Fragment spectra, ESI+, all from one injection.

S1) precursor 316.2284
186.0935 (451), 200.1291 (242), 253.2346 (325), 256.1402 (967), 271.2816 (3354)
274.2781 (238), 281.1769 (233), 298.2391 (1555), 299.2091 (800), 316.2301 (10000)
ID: Best ion formula, uncertain: C18H31NNaO2+. This ion alone may not settle the call. Retention 13.1 min.

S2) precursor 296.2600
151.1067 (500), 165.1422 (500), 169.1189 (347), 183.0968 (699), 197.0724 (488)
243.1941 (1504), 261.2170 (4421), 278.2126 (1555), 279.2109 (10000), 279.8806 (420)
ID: Composition C18H34NO2+; not identified further. A better scan would help confirm this. Some main peaks are unassigned, so the spectrum may be mixed. Retention 10.4 min.

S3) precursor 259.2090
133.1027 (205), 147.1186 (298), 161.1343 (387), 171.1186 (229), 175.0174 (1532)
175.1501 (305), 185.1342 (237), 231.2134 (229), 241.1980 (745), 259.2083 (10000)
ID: Fragments: 241.1980 C18H25+, 161.1343 C12H17+. Composition C18H27O+; not identified further. Retention 13.3 min.

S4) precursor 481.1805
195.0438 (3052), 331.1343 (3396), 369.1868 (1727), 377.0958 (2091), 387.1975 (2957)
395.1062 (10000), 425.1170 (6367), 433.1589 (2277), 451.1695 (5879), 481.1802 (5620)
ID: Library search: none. No confident formula. Neutral losses: CH2O to 451.1695, C4H8 to 425.1170. Retention 10.5 min.

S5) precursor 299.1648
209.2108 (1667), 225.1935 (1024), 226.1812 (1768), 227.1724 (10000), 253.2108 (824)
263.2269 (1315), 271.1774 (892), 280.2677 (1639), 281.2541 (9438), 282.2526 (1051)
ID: Best ion formula, uncertain: C17H24NaO3+. This ion alone may not settle the call. Some main peaks are unassigned, so the spectrum may be mixed. Retention 12.8 min.

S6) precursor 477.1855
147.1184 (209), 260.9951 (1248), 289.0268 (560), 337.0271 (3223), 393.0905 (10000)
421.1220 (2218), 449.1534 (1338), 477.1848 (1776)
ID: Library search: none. Formula candidates: C18H29N4O11+ 0.12. Neutral losses: C2H4 to 449.1534, C4H8 to 421.1220. Retention 11.4 min.

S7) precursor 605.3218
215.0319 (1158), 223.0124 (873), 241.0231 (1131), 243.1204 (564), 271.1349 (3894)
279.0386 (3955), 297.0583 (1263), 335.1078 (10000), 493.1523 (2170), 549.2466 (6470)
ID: Composition C33H51O6P2+; not identified further. A better scan would help confirm this. Some main peaks are unassigned, so the spectrum may be mixed. Retention 10.8 min.

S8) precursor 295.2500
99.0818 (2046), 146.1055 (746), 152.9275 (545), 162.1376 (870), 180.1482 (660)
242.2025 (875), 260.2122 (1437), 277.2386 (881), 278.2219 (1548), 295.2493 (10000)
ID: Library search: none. No confident formula. Neutral losses: NH3 to 278.2219, H2O to 277.2386, H2O + NH3 to 260.2122. Retention 10.6 min.

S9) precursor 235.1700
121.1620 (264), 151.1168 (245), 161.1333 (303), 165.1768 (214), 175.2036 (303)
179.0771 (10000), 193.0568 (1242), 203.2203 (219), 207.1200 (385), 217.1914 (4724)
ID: Best ion formula, uncertain: C13H24NaO2+. This ion alone may not settle the call. Some main peaks are unassigned, so the spectrum may be mixed. Retention 12.7 min.

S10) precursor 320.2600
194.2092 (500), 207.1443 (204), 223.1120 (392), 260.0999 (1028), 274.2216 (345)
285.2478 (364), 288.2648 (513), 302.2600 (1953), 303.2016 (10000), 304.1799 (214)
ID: Best ion formula, uncertain: C20H34NO2+. Some main peaks are unassigned, so the spectrum may be mixed. Retention 11.0 min.

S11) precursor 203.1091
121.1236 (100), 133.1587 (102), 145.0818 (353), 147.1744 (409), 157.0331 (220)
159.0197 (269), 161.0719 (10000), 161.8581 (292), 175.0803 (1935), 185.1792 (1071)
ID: Best ion formula, uncertain: C13H15O2+. A better scan would help confirm this. Some main peaks are unassigned, so the spectrum may be mixed. Retention 11.7 min.

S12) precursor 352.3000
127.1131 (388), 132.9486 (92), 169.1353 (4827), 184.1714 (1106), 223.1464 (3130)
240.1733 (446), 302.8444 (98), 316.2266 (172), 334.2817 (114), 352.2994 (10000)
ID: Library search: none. Formula candidates: C20H38N3O2+ 0.32. Retention 10.4 min.

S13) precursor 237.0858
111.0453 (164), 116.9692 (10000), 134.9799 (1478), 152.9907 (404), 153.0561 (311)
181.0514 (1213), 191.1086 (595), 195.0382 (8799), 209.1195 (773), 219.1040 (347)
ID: Likely calcium adduct ion: CaC8H21O3S+. Retention 11.2 min.

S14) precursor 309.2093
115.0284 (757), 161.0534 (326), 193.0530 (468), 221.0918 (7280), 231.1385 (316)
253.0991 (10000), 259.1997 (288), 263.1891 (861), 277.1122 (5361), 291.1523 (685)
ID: Composition C18H29O4+; not identified further. A better scan would help confirm this. Some main peaks are unassigned, so the spectrum may be mixed. Retention 12.2 min.

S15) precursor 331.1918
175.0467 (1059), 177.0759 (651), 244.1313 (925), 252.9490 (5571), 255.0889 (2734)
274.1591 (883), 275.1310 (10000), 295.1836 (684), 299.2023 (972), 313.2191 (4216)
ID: Best ion formula, uncertain: C18H28NaO4+. This ion alone may not settle the call. Retention 11.6 min.

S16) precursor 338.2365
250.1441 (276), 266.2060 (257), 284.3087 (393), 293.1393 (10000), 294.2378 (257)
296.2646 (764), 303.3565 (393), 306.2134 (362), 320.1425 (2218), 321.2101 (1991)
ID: Best ion formula, uncertain: C19H32NO4+. A better scan would help confirm this. Some main peaks are unassigned, so the spectrum may be mixed. Retention 14.3 min.

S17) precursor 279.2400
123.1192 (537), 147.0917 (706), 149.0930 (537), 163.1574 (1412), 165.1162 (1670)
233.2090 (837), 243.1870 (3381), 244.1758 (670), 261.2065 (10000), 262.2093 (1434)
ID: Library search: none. No confident formula. Low-mass fragments fit 163.1574 C6H19N4O+. Retention 13.5 min.

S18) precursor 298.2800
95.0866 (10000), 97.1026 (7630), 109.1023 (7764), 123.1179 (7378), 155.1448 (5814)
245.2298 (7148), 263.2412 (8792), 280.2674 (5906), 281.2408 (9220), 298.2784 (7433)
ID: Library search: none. No confident formula. Neutral losses: H2O + NH3 to 263.2412. Low-mass fragments fit 97.1026 C7H13+. Retention 10.5 min.

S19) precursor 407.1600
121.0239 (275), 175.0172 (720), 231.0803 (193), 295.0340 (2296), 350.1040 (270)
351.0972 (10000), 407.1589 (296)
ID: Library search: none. Formula candidates: C18H23N4O7+ 0.16. Neutral losses: C4H8 to 351.0972. Retention 13.6 min.

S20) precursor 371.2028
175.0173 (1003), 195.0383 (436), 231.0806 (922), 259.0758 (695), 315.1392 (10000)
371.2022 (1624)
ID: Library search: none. Formula candidates: C18H31N2O4S+ 0.23. Neutral losses: C4H8 to 315.1392. Retention 13.3 min.

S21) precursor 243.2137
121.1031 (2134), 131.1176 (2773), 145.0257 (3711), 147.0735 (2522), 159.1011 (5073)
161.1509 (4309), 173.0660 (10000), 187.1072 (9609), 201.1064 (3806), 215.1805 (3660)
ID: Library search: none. No confident formula. Low-mass fragments fit 121.1031 C9H13+. Retention 12.0 min.

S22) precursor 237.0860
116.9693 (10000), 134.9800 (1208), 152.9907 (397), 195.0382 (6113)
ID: Likely calcium adduct ion: CaC8H21O3S+. Retention 13.8 min.

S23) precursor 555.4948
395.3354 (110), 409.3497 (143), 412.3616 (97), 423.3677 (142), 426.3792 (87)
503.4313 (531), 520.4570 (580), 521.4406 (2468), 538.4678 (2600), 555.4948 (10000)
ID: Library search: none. Formula candidates: C31H63N4O4+ 0.22. Neutral losses: NH3 to 538.4678, H2O + NH3 to 520.4570. Retention 12.0 min.

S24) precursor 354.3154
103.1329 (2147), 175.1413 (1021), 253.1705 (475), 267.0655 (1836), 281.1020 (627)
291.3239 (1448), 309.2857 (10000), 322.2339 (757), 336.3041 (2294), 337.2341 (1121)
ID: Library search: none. Formula candidates: C20H40N3O2+ 0.31. Neutral losses: H2O to 336.3041. Retention 10.3 min.

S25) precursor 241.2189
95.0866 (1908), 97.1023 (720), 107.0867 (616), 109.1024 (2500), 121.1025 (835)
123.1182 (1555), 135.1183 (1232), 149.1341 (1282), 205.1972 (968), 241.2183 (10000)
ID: Ion C15H29O2+, likely [M+H]+ of C15H28O2; structure open. Retention 12.7 min.

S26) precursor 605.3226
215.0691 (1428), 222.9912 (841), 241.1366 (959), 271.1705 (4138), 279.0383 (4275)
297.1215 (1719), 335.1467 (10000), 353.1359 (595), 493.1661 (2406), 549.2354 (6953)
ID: Composition C33H51O6P2+; not identified further. A better scan would help confirm this. Retention 14.0 min.

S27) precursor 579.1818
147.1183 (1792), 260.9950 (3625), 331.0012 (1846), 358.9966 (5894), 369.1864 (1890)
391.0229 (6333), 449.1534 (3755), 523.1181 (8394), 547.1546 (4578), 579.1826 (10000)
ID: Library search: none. No confident formula. Neutral losses: CH4O to 547.1546, C4H8 to 523.1181. Retention 12.1 min.

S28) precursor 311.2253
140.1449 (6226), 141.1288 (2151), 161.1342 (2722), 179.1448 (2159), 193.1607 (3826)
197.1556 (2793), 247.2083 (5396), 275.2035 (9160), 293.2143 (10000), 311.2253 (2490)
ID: Fragments: 293.2143 C18H29O3+, 275.2035 C18H27O2+, 247.2083 C17H27O+. Ion C18H31O4+, likely [M+H]+ of C18H30O4; structure open. Retention 11.5 min.

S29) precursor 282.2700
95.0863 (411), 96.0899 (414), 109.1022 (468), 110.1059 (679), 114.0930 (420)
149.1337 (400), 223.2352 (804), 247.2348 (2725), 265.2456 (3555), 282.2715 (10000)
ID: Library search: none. No confident formula. Neutral losses: NH3 to 265.2456, H2O + NH3 to 247.2348. Retention 14.0 min.

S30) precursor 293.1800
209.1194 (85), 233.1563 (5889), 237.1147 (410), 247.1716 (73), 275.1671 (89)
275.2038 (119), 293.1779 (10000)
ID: Fragments: 237.1147 C13H17O4+, 233.1563 C15H21O2+. Best ion formula, uncertain: C17H25O4+. Retention 14.1 min.

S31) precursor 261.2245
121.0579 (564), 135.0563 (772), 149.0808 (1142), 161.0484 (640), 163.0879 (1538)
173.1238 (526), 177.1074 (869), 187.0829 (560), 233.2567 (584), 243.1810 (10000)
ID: Composition C18H29O+; not identified further. A better scan would help confirm this. Some main peaks are unassigned, so the spectrum may be mixed. Retention 12.1 min.

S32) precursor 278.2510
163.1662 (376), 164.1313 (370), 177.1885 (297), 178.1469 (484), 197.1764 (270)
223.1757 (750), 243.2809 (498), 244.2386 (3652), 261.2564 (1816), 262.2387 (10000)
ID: Best ion formula, uncertain: C18H32NO+. A better scan would help confirm this. Some main peaks are unassigned, so the spectrum may be mixed. Retention 10.7 min.

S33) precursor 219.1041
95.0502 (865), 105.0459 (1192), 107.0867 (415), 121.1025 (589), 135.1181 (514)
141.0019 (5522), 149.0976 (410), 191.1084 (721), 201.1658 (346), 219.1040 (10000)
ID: Best ion formula, uncertain: C13H15O3+. This ion alone may not settle the call. Retention 9.9 min.

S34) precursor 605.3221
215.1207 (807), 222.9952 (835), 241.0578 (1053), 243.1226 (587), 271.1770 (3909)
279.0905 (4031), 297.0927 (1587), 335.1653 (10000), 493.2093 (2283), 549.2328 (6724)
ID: Composition C33H51O6P2+; not identified further. A better scan would help confirm this. Retention 12.9 min.

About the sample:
Organism or sample type: Mus musculus
MS platform: LTQ Orbitrap Velos
Study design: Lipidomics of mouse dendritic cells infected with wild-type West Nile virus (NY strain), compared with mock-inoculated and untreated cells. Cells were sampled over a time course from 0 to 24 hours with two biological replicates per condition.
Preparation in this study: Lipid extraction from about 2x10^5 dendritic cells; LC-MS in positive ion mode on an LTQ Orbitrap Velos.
Sample metadata: method: lipidomics, positive mode, LTQ Orbitrap Velos; material: dendritic cells; treatment: West Nile virus wild type (WNV-NY); time: 4 h
Dataset: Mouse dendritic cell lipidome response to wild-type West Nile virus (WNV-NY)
